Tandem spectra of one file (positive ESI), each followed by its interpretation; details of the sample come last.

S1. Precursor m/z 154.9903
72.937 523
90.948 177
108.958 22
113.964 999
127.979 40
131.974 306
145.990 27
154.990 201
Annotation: Likely inorganic or metal-containing ion. (p = 0.80). Retention time: 0.6 min.

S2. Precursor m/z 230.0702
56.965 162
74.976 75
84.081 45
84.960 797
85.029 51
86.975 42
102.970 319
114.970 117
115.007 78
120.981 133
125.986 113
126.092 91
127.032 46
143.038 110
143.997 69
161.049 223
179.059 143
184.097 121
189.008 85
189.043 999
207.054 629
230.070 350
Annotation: Probably not a sample metabolite as such: calcium adduct ion, CaC8H16NO4+. (p = 0.73). Retention time: 0.5 min.

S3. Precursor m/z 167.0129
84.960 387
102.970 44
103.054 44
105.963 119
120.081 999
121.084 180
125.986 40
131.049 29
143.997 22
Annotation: Probably not a sample metabolite as such: calcium adduct ion, CaC5H7N2O2+. This scan alone may not settle the call. (p = 0.84). Retention time: 0.6 min.

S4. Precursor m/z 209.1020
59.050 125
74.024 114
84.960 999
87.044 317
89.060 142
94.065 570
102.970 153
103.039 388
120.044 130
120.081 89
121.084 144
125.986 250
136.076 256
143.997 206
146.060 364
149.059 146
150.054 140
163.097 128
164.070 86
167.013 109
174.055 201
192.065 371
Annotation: The ion is C8H17O6+. This scan alone may not settle the call. Much of the strong signal is not assigned to this ion. Retention time: 0.5 min.

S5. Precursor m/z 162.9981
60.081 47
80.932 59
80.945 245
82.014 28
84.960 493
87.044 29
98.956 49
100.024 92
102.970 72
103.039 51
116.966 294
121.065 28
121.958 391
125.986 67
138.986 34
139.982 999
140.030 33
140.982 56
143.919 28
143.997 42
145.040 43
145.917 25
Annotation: Likely inorganic or metal-containing ion. (p = 0.80). Retention time: 0.6 min.

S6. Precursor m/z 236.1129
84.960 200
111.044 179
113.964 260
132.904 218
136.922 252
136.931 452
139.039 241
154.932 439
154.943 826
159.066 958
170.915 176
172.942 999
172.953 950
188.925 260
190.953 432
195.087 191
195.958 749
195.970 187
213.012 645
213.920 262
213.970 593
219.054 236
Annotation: The ion is C9H18NO6+. This scan alone may not settle the call. Much of the strong signal is not assigned to this ion. Retention time: 0.6 min.

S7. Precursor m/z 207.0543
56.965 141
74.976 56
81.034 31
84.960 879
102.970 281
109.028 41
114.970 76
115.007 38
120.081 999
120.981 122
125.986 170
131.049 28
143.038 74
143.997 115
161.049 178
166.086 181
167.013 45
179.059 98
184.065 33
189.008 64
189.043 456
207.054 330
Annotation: Probably not a sample metabolite as such: calcium adduct ion, CaC6H15O5+. (p = 0.84). Retention time: 0.5 min.

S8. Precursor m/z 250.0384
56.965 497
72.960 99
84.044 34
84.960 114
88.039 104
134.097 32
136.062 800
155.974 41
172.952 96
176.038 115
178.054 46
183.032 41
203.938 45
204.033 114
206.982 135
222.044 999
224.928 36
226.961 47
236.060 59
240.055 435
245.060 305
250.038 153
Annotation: Mass differences fit CO to 222.044, CH2O2 to 204.033, C2H2O3 to 176.038. Low-mass fragments fit 136.062 C5H6N5+, 88.039 C3H6NO2+. Possible markers: 136.062 (protonated adenine). No formula scored well. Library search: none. Retention time: 0.5 min.

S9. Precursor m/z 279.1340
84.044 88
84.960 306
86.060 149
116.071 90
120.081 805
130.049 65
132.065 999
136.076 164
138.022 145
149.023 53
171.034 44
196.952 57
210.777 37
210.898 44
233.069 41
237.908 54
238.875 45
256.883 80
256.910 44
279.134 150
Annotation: [M+H]+ of C14H18N2O4; a weak lead is NC(Cc1ccccc1)C(=O)N1CC(O)CC1C(=O)O or something close to it. (p = 0.59). Retention time: 0.6 min.
Candidates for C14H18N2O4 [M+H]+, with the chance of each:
  NC(Cc1ccccc1)C(=O)N1CC(O)CC1C(=O)O, p=0.59
  other, p=0.41
Assigned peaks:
  279.134 C14H19N2O4+ (precursor)
  149.023 C8H5O3+
  136.076 C8H10NO+
  132.065 C5H10NO3+
  130.049 C5H8NO3+
  120.081 C8H10N+
  116.071 C5H10NO2+
  86.060 C4H8NO+
  84.044 C4H6NO+

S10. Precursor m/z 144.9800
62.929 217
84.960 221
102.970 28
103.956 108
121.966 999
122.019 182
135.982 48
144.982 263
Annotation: Likely inorganic or metal-containing ion. (p = 0.80). Retention time: 0.5 min.

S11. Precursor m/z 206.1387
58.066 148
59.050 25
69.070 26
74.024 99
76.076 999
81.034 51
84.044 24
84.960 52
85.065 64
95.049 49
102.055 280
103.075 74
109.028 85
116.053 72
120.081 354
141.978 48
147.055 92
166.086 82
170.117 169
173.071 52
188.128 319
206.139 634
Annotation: Likely Dexpanthenol, CC(C)(CO)C(O)C(=O)NCCCO (C9H19NO4, [M+H]+). Class: Fatty Acyls. (p = 0.85). Retention time: 0.6 min.
Candidates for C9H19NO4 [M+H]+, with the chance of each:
  Dexpanthenol, CC(C)(CO)C(O)C(=O)NCCCO, p=0.85
  other, p=0.15
Assigned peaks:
  206.139 C9H20NO4+ (precursor)
  188.128 C9H18NO3+ (loss of H2O)
  170.117 C9H16NO2+ (loss of 2 H2O)
  120.081 C8H10N+ (loss of CH10O4)
  109.028 C6H5O2+ (loss of C3H15NO2)
  103.075 C5H11O2+
  102.055 C4H8NO2+
  95.049 C6H7O+
  85.065 C5H9O+
  81.034 C5H5O+
  76.076 C3H10NO+
  74.024 C2H4NO2+
  58.066 C3H8N+

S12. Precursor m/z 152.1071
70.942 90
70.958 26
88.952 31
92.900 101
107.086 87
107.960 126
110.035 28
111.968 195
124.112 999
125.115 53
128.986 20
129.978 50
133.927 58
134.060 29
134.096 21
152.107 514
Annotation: Likely formula C9H13NO ([M+H]+, ion C9H14NO+). (p = 0.82). Retention time: 0.5 min.
Assigned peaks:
  152.107 C9H14NO+ (precursor)
  124.112 C8H14N+ (loss of CO)
  107.086 C8H11+ (loss of CH3NO)

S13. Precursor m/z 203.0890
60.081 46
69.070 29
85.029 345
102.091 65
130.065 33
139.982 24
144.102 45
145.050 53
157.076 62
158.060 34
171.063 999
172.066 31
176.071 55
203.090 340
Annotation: Tentative composition C7H16NaO5+. (p = 0.69). Retention time: 0.5 min.
Assigned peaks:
  203.090 C7H16NaO5+ (precursor)
  171.063 C6H12NaO4+ (loss of CH4O)
  85.029 C4H5O2+

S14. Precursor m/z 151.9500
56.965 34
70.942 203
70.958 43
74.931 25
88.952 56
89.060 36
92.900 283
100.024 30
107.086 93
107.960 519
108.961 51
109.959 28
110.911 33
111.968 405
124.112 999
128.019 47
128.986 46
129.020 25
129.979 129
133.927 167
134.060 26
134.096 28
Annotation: Likely inorganic or metal-containing ion. This scan alone may not settle the call. (p = 0.78). Retention time: 0.5 min.

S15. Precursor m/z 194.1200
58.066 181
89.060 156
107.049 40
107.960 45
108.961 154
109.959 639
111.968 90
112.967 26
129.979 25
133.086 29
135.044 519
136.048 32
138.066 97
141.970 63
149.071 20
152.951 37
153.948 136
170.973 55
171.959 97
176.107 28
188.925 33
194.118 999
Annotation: Likely formula C11H15NO2 ([M+H]+, ion C11H16NO2+). Retention time: 0.6 min.

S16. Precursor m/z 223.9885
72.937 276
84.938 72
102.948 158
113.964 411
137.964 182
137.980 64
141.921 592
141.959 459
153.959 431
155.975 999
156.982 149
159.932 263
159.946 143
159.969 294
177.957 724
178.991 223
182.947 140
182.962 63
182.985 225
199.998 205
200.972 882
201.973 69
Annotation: Likely inorganic or metal-containing ion. (p = 0.80). Retention time: 0.6 min.

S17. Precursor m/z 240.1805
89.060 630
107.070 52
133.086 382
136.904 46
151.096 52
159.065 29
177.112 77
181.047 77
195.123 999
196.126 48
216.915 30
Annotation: Likely 3,6,9,12-Tetraoxatetradecan-1-ol, CCOCCOCCOCCOCCO (C10H22O5, [M+NH4]+). (p = 0.73). Retention time: 0.5 min.
Candidates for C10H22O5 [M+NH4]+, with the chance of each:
  3,6,9,12-Tetraoxatetradecan-1-ol, CCOCCOCCOCCOCCO, p=0.73
  other, p=0.27
Assigned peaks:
  195.123 C8H19O5+ (loss of C2H7N)
  177.112 C8H17O4+ (loss of C2H9NO)
  151.096 C6H15O4+ (loss of C4H11NO)
  107.070 C4H11O3+
  89.060 C4H9O2+

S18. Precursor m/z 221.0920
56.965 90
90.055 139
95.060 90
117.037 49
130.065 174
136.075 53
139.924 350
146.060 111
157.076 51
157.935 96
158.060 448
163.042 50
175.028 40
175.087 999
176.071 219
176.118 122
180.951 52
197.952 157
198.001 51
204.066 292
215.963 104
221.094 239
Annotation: Likely formula C11H12N2O3 ([M+H]+, ion C11H13N2O3+). (p = 0.80). Retention time: 0.5 min.
Candidates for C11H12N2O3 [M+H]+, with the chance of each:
  Oxindolylalanine, NC(CC1C(=O)Nc2ccccc21)C(=O)O, p=0.10
  2-hydroxy-tryptophan, NC(Cc1c(O)[nH]c2ccccc12)C(=O)O, p=0.07
  other, p=0.83
Assigned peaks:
  221.094 C11H13N2O3+ (precursor)
  204.066 C11H10NO3+ (loss of NH3)
  176.071 C10H10NO2+ (loss of CH3NO)
  175.087 C10H11N2O+ (loss of CH2O2)
  158.060 C10H8NO+ (loss of CH5NO2)
  157.076 C10H9N2+ (loss of CH2O2 + H2O)
  146.060 C9H8NO+ (loss of C2H5NO2)
  136.075 C8H10NO+ (loss of C3H3NO2)
  130.065 C9H8N+ (loss of C2H5NO3)
  95.060 C5H7N2+
  90.055 C3H8NO2+

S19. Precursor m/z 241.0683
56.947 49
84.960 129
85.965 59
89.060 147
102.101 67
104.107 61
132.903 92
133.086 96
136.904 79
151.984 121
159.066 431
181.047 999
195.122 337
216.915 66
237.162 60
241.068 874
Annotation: Tentatively triacetin, CC(=O)OCC(COC(C)=O)OC(C)=O (C9H14O6, [M+Na]+). (p = 0.66). Retention time: 0.6 min.
Candidates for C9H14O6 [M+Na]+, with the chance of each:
  triacetin, CC(=O)OCC(COC(C)=O)OC(C)=O, p=0.66
  1,1-diacetyloxypropan-2-yl acetate, CC(=O)OC(C)C(OC(C)=O)OC(C)=O, p=0.06
  other, p=0.28
Assigned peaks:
  241.068 C9H14NaO6+ (precursor)
  181.047 C7H10NaO4+ (loss of C2H4O2)
  159.066 C7H11O4+ (loss of C2H3NaO2)
  133.086 C6H13O3+
  89.060 C4H9O2+

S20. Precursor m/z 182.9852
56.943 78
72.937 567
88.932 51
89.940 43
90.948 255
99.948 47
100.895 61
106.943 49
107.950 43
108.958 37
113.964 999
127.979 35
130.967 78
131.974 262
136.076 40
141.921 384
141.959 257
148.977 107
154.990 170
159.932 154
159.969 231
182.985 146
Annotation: Likely inorganic or metal-containing ion. (p = 0.80). Retention time: 0.6 min.

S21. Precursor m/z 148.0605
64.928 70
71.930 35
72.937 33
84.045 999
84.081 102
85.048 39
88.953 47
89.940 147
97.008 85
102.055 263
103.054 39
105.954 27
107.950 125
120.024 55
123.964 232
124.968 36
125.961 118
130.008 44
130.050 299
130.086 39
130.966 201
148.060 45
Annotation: Likely glutamic acid, NC(CCC(=O)O)C(=O)O (C5H9NO4, [M+H]+). (p = 0.80). Retention time: 0.5 min.
Candidates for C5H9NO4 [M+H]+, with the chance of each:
  glutamic acid, NC(CCC(=O)O)C(=O)O, p=0.80
  other, p=0.20
Assigned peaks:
  148.060 C5H10NO4+ (precursor)
  130.050 C5H8NO3+ (loss of H2O)
  102.055 C4H8NO2+ (loss of CH2O2)
  84.045 C4H6NO+ (loss of CH2O2 + H2O)

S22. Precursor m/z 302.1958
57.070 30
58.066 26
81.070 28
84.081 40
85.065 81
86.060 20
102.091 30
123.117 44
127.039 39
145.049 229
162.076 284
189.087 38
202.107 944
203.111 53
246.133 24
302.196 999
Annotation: Likely CC1(C)CC(O)CC(C)(C)N1CCOC(=O)CCC(=O)O (C15H27NO5, [M+H]+). (p = 0.73). Retention time: 0.5 min.
Candidates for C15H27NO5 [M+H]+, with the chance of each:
  CC1(C)CC(O)CC(C)(C)N1CCOC(=O)CCC(=O)O, p=0.73
  other, p=0.27
Assigned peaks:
  302.196 C15H28NO5+ (precursor)
  202.107 C9H16NO4+
  162.076 C6H12NO4+
  145.049 C6H9O4+
  127.039 C6H7O3+
  123.117 C9H15+
  85.065 C5H9O+
  84.081 C5H10N+ tetrahydropyridinium (piperidine type)

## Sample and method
Organism: Mus musculus
Acquired on: Q Exactive
Method: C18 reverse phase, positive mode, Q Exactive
Strain: C57BL/6N
Treatment: sleep deprivation
Material: serum
Extract: methanol-water (4:1)
Project: ONR Primary - plasma
